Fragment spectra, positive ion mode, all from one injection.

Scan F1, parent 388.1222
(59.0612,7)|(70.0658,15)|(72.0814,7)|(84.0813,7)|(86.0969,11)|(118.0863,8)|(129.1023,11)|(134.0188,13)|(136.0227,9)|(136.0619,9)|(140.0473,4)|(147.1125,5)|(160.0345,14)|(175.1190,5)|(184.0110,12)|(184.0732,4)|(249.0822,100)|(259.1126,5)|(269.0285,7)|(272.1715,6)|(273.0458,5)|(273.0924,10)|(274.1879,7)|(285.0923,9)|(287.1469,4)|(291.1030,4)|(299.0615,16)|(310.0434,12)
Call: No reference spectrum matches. No confident formula. Fragments with one fitting formula: 136.0619 C5H6N5+, 129.1023 C6H13N2O+, 118.0863 C5H12NO2+, 86.0969 C5H12N+, 84.0813 C5H10N+, 72.0814 C4H10N+, 70.0658 C4H8N+. It comes off at 53 s.

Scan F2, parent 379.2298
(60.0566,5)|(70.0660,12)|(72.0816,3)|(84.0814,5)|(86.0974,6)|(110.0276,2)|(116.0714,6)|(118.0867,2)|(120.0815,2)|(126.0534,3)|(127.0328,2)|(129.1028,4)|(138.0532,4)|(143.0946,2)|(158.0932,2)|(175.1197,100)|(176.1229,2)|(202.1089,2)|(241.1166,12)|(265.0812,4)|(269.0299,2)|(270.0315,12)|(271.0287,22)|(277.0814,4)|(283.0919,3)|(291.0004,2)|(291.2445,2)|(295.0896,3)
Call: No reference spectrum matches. No confident formula. Fragments with one fitting formula: 116.0714 C5H10NO2+, 84.0814 C5H10N+. It comes off at 55 s.

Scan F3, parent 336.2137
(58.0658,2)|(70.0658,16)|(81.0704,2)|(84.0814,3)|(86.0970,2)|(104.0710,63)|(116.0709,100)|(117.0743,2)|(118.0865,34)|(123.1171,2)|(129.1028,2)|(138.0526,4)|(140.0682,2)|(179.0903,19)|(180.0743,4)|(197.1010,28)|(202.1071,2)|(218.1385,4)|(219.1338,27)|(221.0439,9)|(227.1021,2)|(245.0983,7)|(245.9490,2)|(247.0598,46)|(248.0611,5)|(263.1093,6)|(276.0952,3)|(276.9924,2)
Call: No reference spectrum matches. No confident formula. Fragments with one fitting formula: 118.0865 C5H12NO2+, 116.0709 C5H10NO2+, 104.0710 C4H10NO2+, 70.0658 C4H8N+. Commonly read as 70.0658 (proline immonium), though other structures fit. It comes off at 49 s.

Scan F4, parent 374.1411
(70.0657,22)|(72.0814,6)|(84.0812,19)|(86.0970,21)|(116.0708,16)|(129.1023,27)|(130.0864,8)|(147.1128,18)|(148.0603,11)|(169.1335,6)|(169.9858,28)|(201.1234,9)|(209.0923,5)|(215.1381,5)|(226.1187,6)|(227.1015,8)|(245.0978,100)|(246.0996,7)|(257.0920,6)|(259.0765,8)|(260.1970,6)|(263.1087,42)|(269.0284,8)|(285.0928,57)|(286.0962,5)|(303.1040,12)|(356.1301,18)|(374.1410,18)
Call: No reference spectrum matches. No confident formula. Fragments with one fitting formula: 147.1128 C6H15N2O2+, 130.0864 C6H12NO2+, 129.1023 C6H13N2O+, 116.0708 C5H10NO2+, 86.0970 C5H12N+, 84.0812 C5H10N+, 72.0814 C4H10N+, 70.0657 C4H8N+. Commonly read as 86.0970 (leucine or isoleucine immonium), 84.0812 (lysine or pipecolate immonium), 70.0657 (proline immonium), though other structures fit. It comes off at 52 s.

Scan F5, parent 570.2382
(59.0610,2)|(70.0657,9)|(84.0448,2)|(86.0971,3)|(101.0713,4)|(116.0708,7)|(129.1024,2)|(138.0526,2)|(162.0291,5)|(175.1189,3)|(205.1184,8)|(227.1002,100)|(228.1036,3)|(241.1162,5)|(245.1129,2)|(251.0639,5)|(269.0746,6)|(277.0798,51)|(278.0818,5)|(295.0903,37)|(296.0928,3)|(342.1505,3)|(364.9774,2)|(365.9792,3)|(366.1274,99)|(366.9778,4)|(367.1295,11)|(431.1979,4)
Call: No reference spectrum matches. No confident formula. Fragments with one fitting formula: 116.0708 C5H10NO2+, 70.0657 C4H8N+. It comes off at 52 s.

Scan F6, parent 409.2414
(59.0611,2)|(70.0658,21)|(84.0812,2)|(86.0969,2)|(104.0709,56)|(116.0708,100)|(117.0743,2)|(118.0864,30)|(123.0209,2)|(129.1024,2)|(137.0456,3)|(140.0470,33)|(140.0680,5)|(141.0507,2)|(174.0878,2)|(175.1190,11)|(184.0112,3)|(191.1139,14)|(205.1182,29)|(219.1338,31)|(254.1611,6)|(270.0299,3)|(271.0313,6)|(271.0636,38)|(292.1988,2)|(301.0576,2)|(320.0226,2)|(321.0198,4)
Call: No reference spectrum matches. No confident formula. Fragments with one fitting formula: 118.0864 C5H12NO2+, 116.0708 C5H10NO2+, 104.0709 C4H10NO2+, 70.0658 C4H8N+. Commonly read as 70.0658 (proline immonium), though other structures fit. It comes off at 49 s.

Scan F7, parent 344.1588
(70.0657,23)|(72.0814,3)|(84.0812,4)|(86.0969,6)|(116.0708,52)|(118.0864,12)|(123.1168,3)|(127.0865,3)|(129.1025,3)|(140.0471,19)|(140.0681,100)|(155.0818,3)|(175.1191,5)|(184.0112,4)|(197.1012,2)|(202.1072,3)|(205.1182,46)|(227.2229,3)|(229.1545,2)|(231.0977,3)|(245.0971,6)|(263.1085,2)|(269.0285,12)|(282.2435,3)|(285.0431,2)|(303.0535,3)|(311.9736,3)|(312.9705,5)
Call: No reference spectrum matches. No confident formula. Fragments with one fitting formula: 118.0864 C5H12NO2+, 116.0708 C5H10NO2+, 86.0969 C5H12N+, 70.0657 C4H8N+. Commonly read as 70.0657 (proline immonium), though other structures fit. It comes off at 50 s.

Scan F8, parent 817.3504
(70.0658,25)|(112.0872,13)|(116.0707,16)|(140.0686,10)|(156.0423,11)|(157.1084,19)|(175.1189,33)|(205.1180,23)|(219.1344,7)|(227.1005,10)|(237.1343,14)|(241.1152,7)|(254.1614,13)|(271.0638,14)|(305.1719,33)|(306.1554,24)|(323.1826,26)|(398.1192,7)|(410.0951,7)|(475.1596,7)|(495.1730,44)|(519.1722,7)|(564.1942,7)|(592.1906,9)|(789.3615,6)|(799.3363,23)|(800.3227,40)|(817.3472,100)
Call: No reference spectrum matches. No confident formula. Fragments with one fitting formula: 157.1084 C6H13N4O+, 116.0707 C5H10NO2+, 112.0872 C5H10N3+, 70.0658 C4H8N+. Commonly read as 70.0658 (proline immonium), though other structures fit. It comes off at 49 s.

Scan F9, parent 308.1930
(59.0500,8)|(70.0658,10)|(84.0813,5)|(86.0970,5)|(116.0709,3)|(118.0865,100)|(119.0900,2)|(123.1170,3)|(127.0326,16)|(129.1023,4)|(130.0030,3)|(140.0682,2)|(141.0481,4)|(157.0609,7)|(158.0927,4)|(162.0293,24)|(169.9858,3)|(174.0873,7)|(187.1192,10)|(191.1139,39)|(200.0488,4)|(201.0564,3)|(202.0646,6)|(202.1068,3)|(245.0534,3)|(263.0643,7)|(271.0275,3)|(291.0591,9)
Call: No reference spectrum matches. Tentative formulas, best first: C11H26N5O5+ 0.14. Fragments with one fitting formula: 174.0873 C6H12N3O3+, 157.0609 C6H9N2O3+, 118.0865 C5H12NO2+, 86.0970 C5H12N+, 84.0813 C5H10N+, 70.0658 C4H8N+. It comes off at 51 s.

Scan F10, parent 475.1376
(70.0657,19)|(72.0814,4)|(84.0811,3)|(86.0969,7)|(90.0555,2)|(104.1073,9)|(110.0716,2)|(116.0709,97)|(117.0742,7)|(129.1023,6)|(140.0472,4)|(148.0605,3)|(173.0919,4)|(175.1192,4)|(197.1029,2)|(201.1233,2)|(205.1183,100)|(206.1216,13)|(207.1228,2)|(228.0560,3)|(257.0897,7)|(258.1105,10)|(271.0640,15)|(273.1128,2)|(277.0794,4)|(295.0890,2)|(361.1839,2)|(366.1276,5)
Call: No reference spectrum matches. Tentative formulas, best first: C19H27N2O10S+ 0.24. Fragments with one fitting formula: 129.1023 C6H13N2O+, 116.0709 C5H10NO2+, 104.1073 C5H14NO+, 86.0969 C5H12N+, 70.0657 C4H8N+. Commonly read as 70.0657 (proline immonium), though other structures fit. It comes off at 53 s.

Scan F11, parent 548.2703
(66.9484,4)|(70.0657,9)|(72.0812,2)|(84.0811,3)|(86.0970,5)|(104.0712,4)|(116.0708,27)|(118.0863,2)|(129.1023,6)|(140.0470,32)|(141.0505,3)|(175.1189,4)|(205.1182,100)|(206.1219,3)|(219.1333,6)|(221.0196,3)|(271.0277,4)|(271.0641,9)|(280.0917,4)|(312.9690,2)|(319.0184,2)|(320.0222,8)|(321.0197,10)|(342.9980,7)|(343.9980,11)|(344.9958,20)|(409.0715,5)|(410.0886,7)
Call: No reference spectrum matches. No confident formula. Fragments with one fitting formula: 129.1023 C6H13N2O+, 116.0708 C5H10NO2+, 86.0970 C5H12N+, 70.0657 C4H8N+. It comes off at 51 s.

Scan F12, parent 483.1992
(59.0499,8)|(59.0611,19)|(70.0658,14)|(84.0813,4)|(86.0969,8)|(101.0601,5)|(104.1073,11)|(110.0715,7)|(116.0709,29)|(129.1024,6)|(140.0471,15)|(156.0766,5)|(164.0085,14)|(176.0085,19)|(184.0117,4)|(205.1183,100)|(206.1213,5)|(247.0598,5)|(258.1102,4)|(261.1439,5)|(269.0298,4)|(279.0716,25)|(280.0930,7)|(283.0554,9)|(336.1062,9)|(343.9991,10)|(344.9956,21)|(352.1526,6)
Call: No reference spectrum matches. No confident formula. Fragments with one fitting formula: 129.1024 C6H13N2O+, 116.0709 C5H10NO2+, 110.0715 C5H8N3+, 104.1073 C5H14NO+, 86.0969 C5H12N+, 70.0658 C4H8N+, 59.0499 C3H7O+. It comes off at 50 s.

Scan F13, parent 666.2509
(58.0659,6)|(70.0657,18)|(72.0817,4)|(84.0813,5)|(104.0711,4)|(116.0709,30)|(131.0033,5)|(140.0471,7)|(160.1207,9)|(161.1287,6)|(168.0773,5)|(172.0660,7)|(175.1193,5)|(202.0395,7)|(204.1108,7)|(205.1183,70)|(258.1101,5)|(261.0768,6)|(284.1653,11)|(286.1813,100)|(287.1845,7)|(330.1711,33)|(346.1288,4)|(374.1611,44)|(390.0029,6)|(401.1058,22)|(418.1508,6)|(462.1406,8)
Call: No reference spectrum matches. No confident formula. Fragments with one fitting formula: 168.0773 C7H10N3O2+, 161.1287 C7H17N2O2+, 116.0709 C5H10NO2+, 84.0813 C5H10N+, 70.0657 C4H8N+. Commonly read as 70.0657 (proline immonium), though other structures fit. It comes off at 54 s.

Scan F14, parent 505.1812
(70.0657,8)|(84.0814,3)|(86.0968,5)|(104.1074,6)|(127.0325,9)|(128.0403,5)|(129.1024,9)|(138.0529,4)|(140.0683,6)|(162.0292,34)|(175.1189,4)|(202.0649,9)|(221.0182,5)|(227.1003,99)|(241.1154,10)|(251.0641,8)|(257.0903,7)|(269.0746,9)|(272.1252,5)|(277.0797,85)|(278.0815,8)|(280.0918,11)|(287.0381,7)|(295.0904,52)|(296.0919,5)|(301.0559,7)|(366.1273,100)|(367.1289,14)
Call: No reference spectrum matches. No confident formula. Fragments with one fitting formula: 129.1024 C6H13N2O+, 104.1074 C5H14NO+, 70.0657 C4H8N+. It comes off at 50 s.

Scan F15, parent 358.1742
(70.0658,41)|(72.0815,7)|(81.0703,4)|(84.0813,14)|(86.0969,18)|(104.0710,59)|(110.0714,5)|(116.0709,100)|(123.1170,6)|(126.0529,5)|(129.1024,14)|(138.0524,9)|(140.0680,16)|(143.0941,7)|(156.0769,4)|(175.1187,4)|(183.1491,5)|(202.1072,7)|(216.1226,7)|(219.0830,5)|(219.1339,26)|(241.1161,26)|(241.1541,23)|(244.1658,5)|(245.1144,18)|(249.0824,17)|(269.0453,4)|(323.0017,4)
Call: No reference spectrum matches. No confident formula. Fragments with one fitting formula: 129.1024 C6H13N2O+, 123.1170 C9H15+, 116.0709 C5H10NO2+, 104.0710 C4H10NO2+, 86.0969 C5H12N+, 84.0813 C5H10N+, 72.0815 C4H10N+, 70.0658 C4H8N+. Commonly read as 70.0658 (proline immonium), though other structures fit. It comes off at 51 s.

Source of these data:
Source: Bathymodiolus puteoserpentis
MS platform: Q Exactive
Preparation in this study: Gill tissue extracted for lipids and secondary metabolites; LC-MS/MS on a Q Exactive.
Sample metadata: material: gill tissue
Title: Bathymodiolus comp
